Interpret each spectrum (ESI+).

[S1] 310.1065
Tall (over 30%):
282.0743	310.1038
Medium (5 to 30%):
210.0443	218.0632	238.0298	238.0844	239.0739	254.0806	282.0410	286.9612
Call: Ion C18H16NO4+, likely [M+H]+ of C18H15NO4; structure open. This scan alone may not settle the call. It comes off at 2.6 min.
Annotated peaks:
- 238.0844 = C15H12NO2+ (loss of C3H4O2)
- 254.0806 = C15H12NO3+ (loss of C3H4O)
- 282.0743 = C16H12NO4+ (loss of C2H4)
- 310.1038 = C18H16NO4+ precursor

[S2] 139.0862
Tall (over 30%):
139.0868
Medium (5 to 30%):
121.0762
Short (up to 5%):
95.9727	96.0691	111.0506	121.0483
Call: Ion C7H11N2O+, likely [M+H]+ of C7H10N2O; structure open. It comes off at 2.6 min.
Annotated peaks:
- 121.0762 = C7H9N2+ (loss of H2O)
- 139.0868 = C7H11N2O+ precursor
Possible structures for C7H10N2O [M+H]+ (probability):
- 5,6-diaminobicyclo[2.2.1]hepta-2,4-dien-1-ol, NC1=C2C=CC(O)(C2)C1N (0.14)
- 1-(2-methyl-1H-imidazol-5-yl)cyclopropan-1-ol, Cc1ncc(C2(O)CC2)[nH]1 (0.08)
- 7-methyl-6,7-dihydro-5H-pyrrolo[1,2-a]imidazol-6-ol, CC1c2nccn2CC1O (0.06)
- not listed (0.72)

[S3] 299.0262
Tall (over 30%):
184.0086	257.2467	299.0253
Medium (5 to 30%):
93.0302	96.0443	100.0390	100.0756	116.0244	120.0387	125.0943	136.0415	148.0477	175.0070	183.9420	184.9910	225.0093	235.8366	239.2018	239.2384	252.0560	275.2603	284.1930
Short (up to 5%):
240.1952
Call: Tentative composition C10H11N4O3S2+. It comes off at 2.7 min.

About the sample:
Mass spectrometer: maXis
Preparation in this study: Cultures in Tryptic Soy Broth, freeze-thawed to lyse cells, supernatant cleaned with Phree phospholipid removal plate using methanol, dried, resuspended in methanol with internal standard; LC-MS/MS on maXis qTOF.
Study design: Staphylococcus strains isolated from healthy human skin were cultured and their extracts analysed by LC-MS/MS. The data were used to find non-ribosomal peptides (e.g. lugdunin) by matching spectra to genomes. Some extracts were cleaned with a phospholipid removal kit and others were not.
This injection: run type: pooled QC
Title: Staphylococcus healthy skin isolates
MassIVE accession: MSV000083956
